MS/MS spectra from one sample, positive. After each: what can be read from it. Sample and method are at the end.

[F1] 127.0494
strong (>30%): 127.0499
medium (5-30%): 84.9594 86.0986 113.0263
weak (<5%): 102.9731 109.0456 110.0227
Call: Best ion formula, uncertain: C5H7N2O2+. This scan alone may not settle the call. Observed at 33 s.

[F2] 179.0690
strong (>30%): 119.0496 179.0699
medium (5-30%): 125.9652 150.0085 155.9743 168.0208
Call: Best ion formula, uncertain: C10H11O3+. This scan alone may not settle the call. (p = 0.76). Observed at 120 s.
Peaks: 179.0699 = precursor; 119.0496 = C8H7O+ (loss of C2H4O2)

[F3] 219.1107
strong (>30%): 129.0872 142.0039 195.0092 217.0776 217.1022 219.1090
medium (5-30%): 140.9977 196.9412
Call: Best ion formula, uncertain: C10H16N2NaO2+. Another ion of the same compound would help confirm this. Observed at 103 s.

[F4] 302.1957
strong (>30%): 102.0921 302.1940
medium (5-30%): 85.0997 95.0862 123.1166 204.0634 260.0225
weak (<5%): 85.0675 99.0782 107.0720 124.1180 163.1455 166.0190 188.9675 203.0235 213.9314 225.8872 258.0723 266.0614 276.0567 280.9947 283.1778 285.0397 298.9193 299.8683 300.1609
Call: Likely formula C15H27NO5 ([M+H]+, ion C15H28NO5+). This scan alone may not settle the call. (p = 0.90). Observed at 122 s.
Peaks: 302.1940 = precursor; 123.1166 = C9H15+; 102.0921 = C5H12NO+; 95.0862 = C7H11+
Chance of each structure for C15H27NO5 [M+H]+: CC1(C)CC(OC(=O)CCC(=O)O)CC(C)(C)N1CCO (0.39); CCON1C(C)(C)CC(OC(=O)CCC(=O)O)CC1(C)C (0.08); CC(O)N1C(C)(C)CC(OC(=O)CCC(=O)O)CC1(C)C (0.04); none of these (0.49)

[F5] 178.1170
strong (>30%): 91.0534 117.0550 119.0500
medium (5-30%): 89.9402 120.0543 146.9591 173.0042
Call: Small ions: 117.0550 C5H9O3+. Observed at 108 s.

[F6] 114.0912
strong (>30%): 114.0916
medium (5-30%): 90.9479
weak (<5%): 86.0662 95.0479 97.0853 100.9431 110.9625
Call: Ion formula C6H12NO+; adduct and structure open. Observed at 114 s.

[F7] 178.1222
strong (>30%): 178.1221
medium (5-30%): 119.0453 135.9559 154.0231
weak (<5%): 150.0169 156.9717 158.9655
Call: Best ion formula, uncertain: C11H16NO+. Observed at 106 s.

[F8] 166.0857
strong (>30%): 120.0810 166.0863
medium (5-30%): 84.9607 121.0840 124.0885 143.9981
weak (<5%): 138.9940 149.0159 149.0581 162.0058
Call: [M+H]+ of C9H11NO2, probably Phenylalanine, NC(Cc1ccccc1)C(=O)O. This scan alone may not settle the call. (p = 0.81). Observed at 51 s.
Peaks: 166.0863 = precursor; 120.0810 = C8H10N+ phenylalanine immonium
Chance of each structure for C9H11NO2 [M+H]+: Phenylalanine, NC(Cc1ccccc1)C(=O)O (0.81); none of these (0.19)

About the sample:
Sample origin: Homo sapiens
Mass spectrometer: maXis
Study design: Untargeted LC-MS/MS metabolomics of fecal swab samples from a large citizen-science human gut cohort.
Clinical group: unhealthy (not otherwise specified)
Material: feces
Extract: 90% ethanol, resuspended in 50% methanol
Title: AmericanGut3K dataset
MassIVE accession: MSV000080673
